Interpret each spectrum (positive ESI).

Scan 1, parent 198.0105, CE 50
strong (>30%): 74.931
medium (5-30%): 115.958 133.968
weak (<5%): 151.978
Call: Likely inorganic or metal-containing ion. Estimated probability 0.80. Eluted at 14.1 min.

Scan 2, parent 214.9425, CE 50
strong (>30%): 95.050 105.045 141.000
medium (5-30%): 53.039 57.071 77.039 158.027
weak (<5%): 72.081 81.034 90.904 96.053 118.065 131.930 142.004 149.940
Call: No annotation. The spectrum may be mixed. Eluted at 14.2 min.

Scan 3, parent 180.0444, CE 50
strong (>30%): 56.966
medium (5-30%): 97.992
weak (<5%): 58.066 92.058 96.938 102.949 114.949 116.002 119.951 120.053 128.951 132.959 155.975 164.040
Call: Reads as calcium adduct ion (CaC6H10N3O+). Estimated probability 0.90. Eluted at 14.2 min.

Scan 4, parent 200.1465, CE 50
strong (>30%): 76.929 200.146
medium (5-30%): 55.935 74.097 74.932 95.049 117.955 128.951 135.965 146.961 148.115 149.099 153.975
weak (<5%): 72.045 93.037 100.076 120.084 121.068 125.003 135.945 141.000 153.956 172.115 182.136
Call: No confident match or formula. The spectrum may be mixed. Eluted at 14.2 min.

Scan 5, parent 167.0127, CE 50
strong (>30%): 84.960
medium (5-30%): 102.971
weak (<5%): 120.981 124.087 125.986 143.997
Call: Likely inorganic or metal-containing ion. Estimated probability 0.80. Eluted at 14.2 min.

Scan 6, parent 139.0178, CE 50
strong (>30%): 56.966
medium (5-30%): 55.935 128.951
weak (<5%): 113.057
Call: Likely inorganic or metal-containing ion. Estimated probability 0.65. Eluted at 14.2 min.

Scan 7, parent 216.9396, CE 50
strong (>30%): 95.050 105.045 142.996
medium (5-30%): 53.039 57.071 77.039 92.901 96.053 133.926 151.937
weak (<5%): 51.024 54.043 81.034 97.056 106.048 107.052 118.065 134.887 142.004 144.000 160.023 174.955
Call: No annotation. Eluted at 14.2 min.

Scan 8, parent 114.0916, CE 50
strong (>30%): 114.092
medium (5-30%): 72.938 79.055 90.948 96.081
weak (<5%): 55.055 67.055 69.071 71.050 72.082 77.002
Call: Ion formula probably C6H12NO+. The spectrum may be mixed. Eluted at 14.2 min.

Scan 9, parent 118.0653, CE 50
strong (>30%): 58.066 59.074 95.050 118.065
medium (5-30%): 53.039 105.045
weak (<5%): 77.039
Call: The ion is C8H8N+. The spectrum may be mixed. Eluted at 14.2 min.

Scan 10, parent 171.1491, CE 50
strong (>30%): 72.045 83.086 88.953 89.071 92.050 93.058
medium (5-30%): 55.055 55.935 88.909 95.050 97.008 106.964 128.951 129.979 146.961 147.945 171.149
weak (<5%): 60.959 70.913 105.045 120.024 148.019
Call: Likely formula C9H18N2O ([M+H]+, ion C9H19N2O+). A better scan would help confirm this. Estimated probability 0.75. Eluted at 14.2 min.
Annotated peaks: m/z 55.055 C4H7+ (C5H12N2O lost); m/z 72.045 C3H6NO+ (C6H13N lost); m/z 83.086 C6H11+ (C3H8N2O lost); m/z 89.071 C3H9N2O+ (C6H10 lost); m/z 92.050 C6H6N+ (C3H13NO lost); m/z 93.058 C6H7N+•; m/z 171.149 C9H19N2O+ (precursor)

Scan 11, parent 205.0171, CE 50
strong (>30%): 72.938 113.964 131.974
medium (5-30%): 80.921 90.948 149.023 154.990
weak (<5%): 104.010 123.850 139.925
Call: Likely inorganic or metal-containing ion. Estimated probability 0.80. Eluted at 14.2 min.

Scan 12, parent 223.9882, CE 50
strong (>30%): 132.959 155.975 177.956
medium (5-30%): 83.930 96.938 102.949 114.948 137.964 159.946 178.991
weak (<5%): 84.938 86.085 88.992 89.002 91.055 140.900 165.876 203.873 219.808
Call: Likely inorganic or metal-containing ion. Estimated probability 0.80. Eluted at 14.2 min.

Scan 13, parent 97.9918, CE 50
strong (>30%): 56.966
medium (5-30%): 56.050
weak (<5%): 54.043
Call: Likely inorganic or metal-containing ion. A better scan would help confirm this. Estimated probability 0.78. Eluted at 14.3 min.

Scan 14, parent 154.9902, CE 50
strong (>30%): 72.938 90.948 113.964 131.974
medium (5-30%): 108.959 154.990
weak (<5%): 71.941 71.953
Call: Likely inorganic or metal-containing ion. Estimated probability 0.80. Eluted at 14.3 min.

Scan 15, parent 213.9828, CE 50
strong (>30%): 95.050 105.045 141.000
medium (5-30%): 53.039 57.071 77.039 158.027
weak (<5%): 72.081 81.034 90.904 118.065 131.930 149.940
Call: No confident match or formula. The spectrum may be mixed. Eluted at 14.3 min.

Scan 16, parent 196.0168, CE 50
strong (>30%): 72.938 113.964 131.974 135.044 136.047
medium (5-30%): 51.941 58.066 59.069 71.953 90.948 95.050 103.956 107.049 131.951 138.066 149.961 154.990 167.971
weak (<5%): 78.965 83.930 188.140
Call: Likely inorganic or metal-containing ion. A better scan would help confirm this. Estimated probability 0.78. Eluted at 14.3 min.

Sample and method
MS platform: Thermo Q Exactive HF hybrid Orbitrap
Run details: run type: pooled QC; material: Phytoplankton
Study: Kīlauea lava fuels phytoplankton bloom in the North Pacific Ocean - study of particulate metabolites
